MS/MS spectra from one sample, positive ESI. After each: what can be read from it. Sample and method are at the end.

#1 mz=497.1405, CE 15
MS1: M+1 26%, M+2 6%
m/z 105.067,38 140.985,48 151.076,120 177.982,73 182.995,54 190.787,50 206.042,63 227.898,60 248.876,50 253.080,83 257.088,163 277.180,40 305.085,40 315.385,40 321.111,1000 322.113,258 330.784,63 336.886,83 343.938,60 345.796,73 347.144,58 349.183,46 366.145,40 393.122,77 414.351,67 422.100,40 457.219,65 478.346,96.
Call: Ion formula probably C24H26NaO10+. A better scan would help confirm this. tR 5.3 min.
Fragment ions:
  m/z 151.076 C9H11O2+
  m/z 257.088 C8H17O9+
  m/z 321.111 C18H18NaO4+

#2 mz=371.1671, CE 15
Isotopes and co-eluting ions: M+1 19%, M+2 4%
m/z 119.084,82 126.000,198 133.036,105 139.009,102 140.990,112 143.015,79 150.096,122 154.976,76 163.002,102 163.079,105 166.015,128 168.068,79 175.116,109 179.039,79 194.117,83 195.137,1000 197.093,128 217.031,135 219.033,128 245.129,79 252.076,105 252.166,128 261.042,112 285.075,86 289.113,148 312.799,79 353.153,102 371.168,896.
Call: Composition C16H28NaO8+; not identified further. A better scan would help confirm this. tR 5.7 min.

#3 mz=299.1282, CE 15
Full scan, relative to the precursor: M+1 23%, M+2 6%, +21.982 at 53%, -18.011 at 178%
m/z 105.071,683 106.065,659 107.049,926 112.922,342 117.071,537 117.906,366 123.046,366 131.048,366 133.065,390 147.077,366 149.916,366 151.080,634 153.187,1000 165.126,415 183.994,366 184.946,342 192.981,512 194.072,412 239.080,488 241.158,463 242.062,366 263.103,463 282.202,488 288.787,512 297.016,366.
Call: Ion formula probably C18H19O4+. Some main peaks are unassigned, so the spectrum may be mixed. tR 5.4 min.

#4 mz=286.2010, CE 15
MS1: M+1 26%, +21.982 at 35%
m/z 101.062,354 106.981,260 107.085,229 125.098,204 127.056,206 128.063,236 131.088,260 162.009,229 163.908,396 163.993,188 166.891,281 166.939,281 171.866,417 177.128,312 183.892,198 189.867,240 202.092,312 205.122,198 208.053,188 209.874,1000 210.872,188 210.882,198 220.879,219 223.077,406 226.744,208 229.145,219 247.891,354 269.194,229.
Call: Ion formula probably C15H28NO4+. A better scan would help confirm this. Some main peaks are unassigned, so the spectrum may be mixed. tR 5.6 min.

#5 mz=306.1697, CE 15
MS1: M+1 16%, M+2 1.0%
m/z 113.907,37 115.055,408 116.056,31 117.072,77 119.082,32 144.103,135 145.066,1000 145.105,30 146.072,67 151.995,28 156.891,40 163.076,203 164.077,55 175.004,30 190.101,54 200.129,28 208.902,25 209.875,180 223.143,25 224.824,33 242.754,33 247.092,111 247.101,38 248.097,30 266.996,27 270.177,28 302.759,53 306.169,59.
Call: Ion formula probably C17H24NO4+. A better scan would help confirm this. tR 5.7 min.
Fragment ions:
  m/z 115.055 C9H7+
  m/z 144.103 C7H14NO2+
  m/z 145.066 C10H9O+
  m/z 163.076 C10H11O2+
  m/z 306.169 C17H24NO4+ (precursor)

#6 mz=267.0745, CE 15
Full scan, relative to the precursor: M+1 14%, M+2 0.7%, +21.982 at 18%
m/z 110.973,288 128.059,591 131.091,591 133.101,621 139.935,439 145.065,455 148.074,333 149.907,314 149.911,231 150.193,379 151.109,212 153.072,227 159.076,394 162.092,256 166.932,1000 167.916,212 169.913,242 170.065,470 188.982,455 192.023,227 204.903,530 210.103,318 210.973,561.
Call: Ion formula probably C13H12N2NaO3+. A better scan would help confirm this. Some main peaks are unassigned, so the spectrum may be mixed. tR 5.5 min.

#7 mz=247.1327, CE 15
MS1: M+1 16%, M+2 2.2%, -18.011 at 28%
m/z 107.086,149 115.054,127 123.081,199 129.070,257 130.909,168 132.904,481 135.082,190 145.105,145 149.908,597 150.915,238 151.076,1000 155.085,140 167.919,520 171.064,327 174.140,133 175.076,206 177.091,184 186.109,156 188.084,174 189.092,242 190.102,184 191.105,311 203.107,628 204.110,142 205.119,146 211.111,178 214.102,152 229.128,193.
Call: Composition C15H19O3+; not identified further. tR 5.4 min.

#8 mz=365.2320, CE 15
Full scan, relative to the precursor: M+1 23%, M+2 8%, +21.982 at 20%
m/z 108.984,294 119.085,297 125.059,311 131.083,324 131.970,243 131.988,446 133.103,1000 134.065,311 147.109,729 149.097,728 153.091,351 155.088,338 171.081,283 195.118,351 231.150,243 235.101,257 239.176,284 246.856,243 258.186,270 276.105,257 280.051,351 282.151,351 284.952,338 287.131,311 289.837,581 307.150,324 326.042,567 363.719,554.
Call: Ion formula probably C21H33O5+. Some main peaks are unassigned, so the spectrum may be mixed. tR 5.7 min.

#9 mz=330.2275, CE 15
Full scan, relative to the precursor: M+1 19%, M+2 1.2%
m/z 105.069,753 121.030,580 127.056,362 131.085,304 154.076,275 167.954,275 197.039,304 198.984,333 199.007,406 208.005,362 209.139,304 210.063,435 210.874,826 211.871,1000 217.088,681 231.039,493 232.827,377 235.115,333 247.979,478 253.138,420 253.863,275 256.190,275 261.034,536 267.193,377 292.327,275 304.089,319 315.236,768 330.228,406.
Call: Ion formula probably C17H32NO5+. A better scan would help confirm this. Some main peaks are unassigned, so the spectrum may be mixed. tR 5.4 min.

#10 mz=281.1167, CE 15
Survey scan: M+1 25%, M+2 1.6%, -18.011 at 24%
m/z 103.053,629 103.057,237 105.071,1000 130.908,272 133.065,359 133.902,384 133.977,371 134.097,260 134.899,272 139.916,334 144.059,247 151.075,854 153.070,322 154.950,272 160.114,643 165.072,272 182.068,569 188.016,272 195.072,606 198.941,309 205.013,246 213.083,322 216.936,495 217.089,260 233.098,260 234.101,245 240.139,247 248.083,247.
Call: Composition C18H17O3+; not identified further. Another ion of the same compound would help confirm this. Some main peaks are unassigned, so the spectrum may be mixed. tR 5.4 min.

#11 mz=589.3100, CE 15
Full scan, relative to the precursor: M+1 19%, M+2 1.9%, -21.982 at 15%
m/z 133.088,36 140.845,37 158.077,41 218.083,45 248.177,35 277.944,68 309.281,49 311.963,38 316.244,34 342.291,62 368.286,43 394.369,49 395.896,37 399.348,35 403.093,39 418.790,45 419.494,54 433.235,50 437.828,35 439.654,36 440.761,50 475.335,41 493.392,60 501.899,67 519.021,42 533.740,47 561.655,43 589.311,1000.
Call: Reads as multiply charged ion. Another ion of the same compound would help confirm this. tR 5.6 min.

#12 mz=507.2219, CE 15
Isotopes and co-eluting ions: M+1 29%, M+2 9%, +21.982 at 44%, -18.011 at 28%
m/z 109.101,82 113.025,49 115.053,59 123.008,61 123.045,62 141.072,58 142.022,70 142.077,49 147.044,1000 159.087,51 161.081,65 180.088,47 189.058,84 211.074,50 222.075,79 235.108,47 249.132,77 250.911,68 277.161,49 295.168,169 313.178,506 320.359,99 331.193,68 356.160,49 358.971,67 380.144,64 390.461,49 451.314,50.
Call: Ion formula probably C26H35O10+. tR 5.5 min.
Fragment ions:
  m/z 109.101 C8H13+
  m/z 115.053 C9H7+
  m/z 123.045 C7H7O2+
  m/z 147.044 C9H7O2+
  m/z 161.081 C7H13O4+
  m/z 211.074 C14H11O2+
  m/z 249.132 C11H21O6+
  m/z 277.161 C20H21O+
  m/z 295.168 C20H23O2+
  m/z 313.178 C20H25O3+
  m/z 331.193 C20H27O4+

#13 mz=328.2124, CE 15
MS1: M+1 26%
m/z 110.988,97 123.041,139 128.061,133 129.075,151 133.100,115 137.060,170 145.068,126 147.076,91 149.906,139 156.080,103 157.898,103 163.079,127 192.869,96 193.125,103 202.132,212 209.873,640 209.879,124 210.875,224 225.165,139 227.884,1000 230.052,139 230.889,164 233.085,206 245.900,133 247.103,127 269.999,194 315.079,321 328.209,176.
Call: Ion formula probably C17H30NO5+. Another ion of the same compound would help confirm this. Some main peaks are unassigned, so the spectrum may be mixed. tR 5.6 min.

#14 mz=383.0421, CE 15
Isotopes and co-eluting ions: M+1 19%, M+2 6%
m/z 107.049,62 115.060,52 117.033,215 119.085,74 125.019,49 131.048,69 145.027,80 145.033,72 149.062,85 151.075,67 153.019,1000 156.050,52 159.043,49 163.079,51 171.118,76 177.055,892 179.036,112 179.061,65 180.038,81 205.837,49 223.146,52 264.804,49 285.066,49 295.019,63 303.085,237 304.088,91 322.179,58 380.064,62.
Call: [M+H]+ of C16H14O9S; a weak lead is COc1cc(C2CC(=O)c3c(O)cc(OS(=O)(=O)O)cc3O2)ccc1O or something close to it. tR 5.8 min.
Ranked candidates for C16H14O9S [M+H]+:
  COc1cc(C2CC(=O)c3c(O)cc(OS(=O)(=O)O)cc3O2)ccc1O (0.26)
  Hesperetin 7-sulfate, COc1ccc(C2CC(=O)c3c(O)cc(OS(=O)(=O)O)cc3O2)cc1O (0.15)
  hesperetin 3'-O-sulfate, COc1ccc(C2CC(=O)c3c(O)cc(O)cc3O2)cc1OS(=O)(=O)O (0.10)
  Hesperetin 5-sulfate, COc1ccc(C2CC(=O)c3c(cc(O)cc3OS(=O)(=O)O)O2)cc1O (0.03)
  other (0.46)
Fragment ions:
  m/z 107.049 C7H7O+
  m/z 117.033 C8H5O+
  m/z 119.085 C9H11+
  m/z 131.048 C9H7O+
  m/z 145.027 C9H5O2+
  m/z 145.033 C6H9O2S+
  m/z 151.075 C9H11O2+
  m/z 153.019 C7H5O4+
  m/z 159.043 C10H7O2+
  m/z 171.118 C13H15+
  m/z 177.055 C10H9O3+
  m/z 303.085 C16H15O6+ loss of SO3

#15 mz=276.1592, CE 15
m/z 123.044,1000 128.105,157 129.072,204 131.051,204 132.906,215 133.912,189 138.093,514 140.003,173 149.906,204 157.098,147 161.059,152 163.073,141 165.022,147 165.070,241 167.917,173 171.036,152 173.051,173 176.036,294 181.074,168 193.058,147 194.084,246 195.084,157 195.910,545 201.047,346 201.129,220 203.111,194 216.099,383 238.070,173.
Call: Ion formula probably C16H22NO3+. Some main peaks are unassigned, so the spectrum may be mixed. The spectrum may be mixed. tR 5.7 min.

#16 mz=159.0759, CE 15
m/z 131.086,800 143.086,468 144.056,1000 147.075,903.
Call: Ion formula probably C6H11N2O3+. A better scan would help confirm this. Some main peaks are unassigned, so the spectrum may be mixed. The spectrum may be mixed. tR 5.6 min.

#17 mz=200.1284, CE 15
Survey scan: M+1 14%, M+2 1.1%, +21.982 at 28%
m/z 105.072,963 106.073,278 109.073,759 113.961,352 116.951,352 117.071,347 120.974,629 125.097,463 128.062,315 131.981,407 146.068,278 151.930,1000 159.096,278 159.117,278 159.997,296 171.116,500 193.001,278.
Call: Ion formula probably C10H18NO3+. A better scan would help confirm this. Some main peaks are unassigned, so the spectrum may be mixed. tR 5.8 min.

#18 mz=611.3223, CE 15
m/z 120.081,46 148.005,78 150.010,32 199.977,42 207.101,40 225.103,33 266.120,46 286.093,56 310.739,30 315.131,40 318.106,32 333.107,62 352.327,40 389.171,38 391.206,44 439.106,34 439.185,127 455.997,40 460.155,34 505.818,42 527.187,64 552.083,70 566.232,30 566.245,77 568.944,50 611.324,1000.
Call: Reads as multiply charged ion. Another ion of the same compound would help confirm this. The spectrum may be mixed. tR 5.7 min.

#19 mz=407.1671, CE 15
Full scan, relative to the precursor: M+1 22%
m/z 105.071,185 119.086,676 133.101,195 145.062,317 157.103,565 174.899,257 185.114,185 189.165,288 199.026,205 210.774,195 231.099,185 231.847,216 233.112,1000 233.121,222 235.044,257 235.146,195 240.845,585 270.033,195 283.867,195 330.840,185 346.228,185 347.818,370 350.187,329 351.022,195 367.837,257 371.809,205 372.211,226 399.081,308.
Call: Ion formula probably C19H28NaO8+. Another ion of the same compound would help confirm this. Some main peaks are unassigned, so the spectrum may be mixed. tR 5.6 min.

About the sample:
Acquired on: Waters SYNAPT G2-S
